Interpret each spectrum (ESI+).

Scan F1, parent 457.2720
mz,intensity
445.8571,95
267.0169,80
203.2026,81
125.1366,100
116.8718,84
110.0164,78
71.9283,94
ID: Ion formula probably C26H42KO4+. This ion alone may not settle the call. tR 4.5 min. Collision energy 35.

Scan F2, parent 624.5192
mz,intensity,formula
589.4799,23,C37H65O5+
571.4714,17,C37H63O4+
561.4509,59,C35H61O5+
534.3153,9,
357.1445,9,
335.2577,26,C21H35O3+
311.2575,39,C19H35O3+
293.2118,11,
285.2414,22,C17H33O3+
277.2162,20,C18H29O2+
261.2209,14,C18H29O+
204.1978,10,
199.9168,8,
179.1425,14,C12H19O+
178.1149,9,
177.1119,26,
134.0890,11,
133.0856,62,
128.1260,8,
121.1008,11,C9H13+
118.0458,8,
117.0909,20,C6H13O2+
95.0852,16,C7H11+
89.0594,100,
87.0439,14,C4H7O2+
85.1011,15,C6H13+
81.0698,16,C6H9+
ID: Ion formula probably C37H70NO6+. The spectrum may be mixed. tR 4.5 min. Collision energy 35.

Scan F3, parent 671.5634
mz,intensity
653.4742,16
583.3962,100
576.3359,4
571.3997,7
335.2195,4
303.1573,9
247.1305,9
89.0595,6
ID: Ion formula probably C39H76NO7+. The selected precursor is its M+1 isotope peak. The spectrum may be mixed. tR 4.5 min. Collision energy 35.

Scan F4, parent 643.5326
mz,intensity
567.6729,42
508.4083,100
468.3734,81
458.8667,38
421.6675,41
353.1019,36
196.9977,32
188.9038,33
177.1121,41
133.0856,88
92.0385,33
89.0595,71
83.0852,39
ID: Ion formula probably C37H72NO7+. The selected precursor is its M+1 isotope peak. tR 4.5 min. Collision energy 35.

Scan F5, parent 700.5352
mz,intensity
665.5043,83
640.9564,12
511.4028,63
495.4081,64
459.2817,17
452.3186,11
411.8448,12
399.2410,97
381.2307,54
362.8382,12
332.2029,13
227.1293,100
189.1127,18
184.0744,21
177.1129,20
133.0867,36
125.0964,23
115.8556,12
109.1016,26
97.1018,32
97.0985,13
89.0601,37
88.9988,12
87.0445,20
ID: Fragments with one fitting formula: 125.0964 C8H13O+, 89.0601 C4H9O2+. No formula scored well. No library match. tR 4.5 min. Collision energy 35.

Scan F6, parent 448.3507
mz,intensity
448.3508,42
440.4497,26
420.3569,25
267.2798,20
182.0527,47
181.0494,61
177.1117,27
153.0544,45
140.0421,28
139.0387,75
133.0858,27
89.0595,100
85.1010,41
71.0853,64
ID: Fragments with one fitting formula: 153.0544 C8H9O3+, 139.0387 C7H7O3+, 133.0858 C6H13O3+, 89.0595 C4H9O2+, 85.1010 C6H13+, 71.0853 C5H11+. No formula scored well. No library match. The spectrum may be mixed. tR 4.5 min. Collision energy 35.

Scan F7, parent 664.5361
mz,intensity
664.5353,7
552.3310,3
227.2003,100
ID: Ranked ion formulas (unconfirmed): C36H74NO9+ (60% of fragment height). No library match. tR 4.6 min. Collision energy 35.

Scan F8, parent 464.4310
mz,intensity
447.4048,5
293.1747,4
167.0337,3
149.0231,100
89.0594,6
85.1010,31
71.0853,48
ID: Ion formula C26H58NO5+; adduct and structure open. This scan alone may not settle the call. The spectrum may be mixed. tR 4.6 min. Collision energy 35.

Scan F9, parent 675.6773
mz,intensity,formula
543.6088,7,
353.6839,7,
338.3415,100,C22H44NO+
321.3153,19,C22H41O+
303.3306,7,
177.1124,6,
133.0851,8,
121.1009,6,C9H13+
97.1010,13,C7H13+
89.0595,11,
ID: Ion formula C44H87N2O2+; adduct and structure open. This scan alone may not settle the call. (p = 0.97). tR 4.6 min. Collision energy 35.

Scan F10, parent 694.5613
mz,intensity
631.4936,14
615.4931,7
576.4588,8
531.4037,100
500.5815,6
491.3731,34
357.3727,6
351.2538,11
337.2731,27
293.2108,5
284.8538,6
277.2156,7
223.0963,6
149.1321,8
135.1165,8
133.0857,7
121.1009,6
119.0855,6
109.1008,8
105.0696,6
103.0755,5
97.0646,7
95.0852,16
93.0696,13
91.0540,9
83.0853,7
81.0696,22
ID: Fragments with one fitting formula: 149.1321 C11H17+, 135.1165 C10H15+, 133.0857 C6H13O3+, 121.1009 C9H13+, 119.0855 C9H11+, 109.1008 C8H13+, 105.0696 C8H9+, 103.0755 C5H11O2+, 97.0646 C6H9O+, 95.0852 C7H11+, 93.0696 C7H9+, 91.0540 C7H7+, 83.0853 C6H11+, 81.0696 C6H9+. No formula scored well. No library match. tR 4.6 min. Collision energy 35.

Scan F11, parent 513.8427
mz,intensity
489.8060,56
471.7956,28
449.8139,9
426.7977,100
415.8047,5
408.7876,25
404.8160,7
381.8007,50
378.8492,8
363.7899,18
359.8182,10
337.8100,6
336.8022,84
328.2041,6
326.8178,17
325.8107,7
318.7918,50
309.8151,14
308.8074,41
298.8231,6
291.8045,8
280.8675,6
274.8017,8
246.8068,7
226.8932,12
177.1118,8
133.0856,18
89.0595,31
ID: Likely inorganic or metal-containing ion. (p = 0.80). tR 4.6 min. Collision energy 35.

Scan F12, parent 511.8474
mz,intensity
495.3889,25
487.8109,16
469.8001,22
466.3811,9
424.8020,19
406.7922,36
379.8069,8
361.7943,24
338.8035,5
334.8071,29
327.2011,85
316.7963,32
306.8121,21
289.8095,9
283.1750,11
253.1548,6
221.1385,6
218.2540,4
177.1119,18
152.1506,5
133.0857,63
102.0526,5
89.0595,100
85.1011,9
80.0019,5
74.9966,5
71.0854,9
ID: Fragments with one fitting formula: 133.0857 C6H13O3+, 89.0595 C4H9O2+, 85.1011 C6H13+, 71.0854 C5H11+. No formula scored well. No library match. The spectrum may be mixed. tR 4.6 min. Collision energy 35.

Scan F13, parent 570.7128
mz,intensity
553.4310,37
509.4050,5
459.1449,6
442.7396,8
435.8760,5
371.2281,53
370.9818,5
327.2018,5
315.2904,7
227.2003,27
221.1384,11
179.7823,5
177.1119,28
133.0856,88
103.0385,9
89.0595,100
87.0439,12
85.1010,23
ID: Fragments with one fitting formula: 133.0856 C6H13O3+, 103.0385 C4H7O3+, 89.0595 C4H9O2+, 87.0439 C4H7O2+, 85.1010 C6H13+. No formula scored well. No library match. The spectrum may be mixed. tR 4.6 min. Collision energy 35.

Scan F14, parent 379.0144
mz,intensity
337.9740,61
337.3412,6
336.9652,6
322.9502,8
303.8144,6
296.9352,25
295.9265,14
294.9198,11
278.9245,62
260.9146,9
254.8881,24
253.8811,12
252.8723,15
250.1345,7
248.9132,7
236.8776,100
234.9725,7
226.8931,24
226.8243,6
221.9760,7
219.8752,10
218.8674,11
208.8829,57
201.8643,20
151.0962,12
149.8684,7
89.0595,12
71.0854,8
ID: Likely inorganic or metal-containing ion. (p = 0.80). tR 4.6 min. Collision energy 35.

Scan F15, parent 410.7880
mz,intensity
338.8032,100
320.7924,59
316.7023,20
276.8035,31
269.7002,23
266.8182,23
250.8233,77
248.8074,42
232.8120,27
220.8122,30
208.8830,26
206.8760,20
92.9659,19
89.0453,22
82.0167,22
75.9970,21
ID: Likely inorganic or metal-containing ion. (p = 0.80). tR 4.6 min. Collision energy 35.

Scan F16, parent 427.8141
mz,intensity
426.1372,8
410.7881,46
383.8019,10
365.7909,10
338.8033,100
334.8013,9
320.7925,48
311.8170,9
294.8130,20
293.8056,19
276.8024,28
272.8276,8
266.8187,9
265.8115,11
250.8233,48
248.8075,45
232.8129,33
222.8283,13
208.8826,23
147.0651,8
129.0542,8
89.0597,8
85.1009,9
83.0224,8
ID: Likely inorganic or metal-containing ion. (p = 0.80). tR 4.6 min. Collision energy 35.

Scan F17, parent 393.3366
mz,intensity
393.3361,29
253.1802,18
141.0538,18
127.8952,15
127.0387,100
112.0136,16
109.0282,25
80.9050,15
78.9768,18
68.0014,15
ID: Fragments with one fitting formula: 127.0387 C6H7O3+, 109.0282 C6H5O2+. No formula scored well. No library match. tR 4.6 min. Collision energy 35.

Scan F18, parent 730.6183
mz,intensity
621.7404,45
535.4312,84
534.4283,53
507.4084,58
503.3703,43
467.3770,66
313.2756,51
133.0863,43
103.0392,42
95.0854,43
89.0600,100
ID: Ion formula probably C42H84NO8+. tR 4.7 min. Collision energy 35.

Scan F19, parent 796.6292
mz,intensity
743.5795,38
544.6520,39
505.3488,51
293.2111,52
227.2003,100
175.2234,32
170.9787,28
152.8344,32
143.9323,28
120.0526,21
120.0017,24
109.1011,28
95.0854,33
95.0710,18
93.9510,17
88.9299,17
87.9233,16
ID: Fragments with one fitting formula: 109.1011 C8H13+, 95.0854 C7H11+. No formula scored well. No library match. tR 4.8 min. Collision energy 35.

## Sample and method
Organism or sample type: Homo sapiens
Instrument: Obitrap ID-X Tribrid
Study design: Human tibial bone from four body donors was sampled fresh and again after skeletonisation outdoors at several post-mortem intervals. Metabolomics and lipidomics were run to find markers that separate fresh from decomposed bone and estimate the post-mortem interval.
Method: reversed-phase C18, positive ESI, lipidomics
Clinical group: deceased body donor
Material: tibial bone
Decomposition stage: Fresh
Time: 2-10 days (fresh, pre-placement)
Project: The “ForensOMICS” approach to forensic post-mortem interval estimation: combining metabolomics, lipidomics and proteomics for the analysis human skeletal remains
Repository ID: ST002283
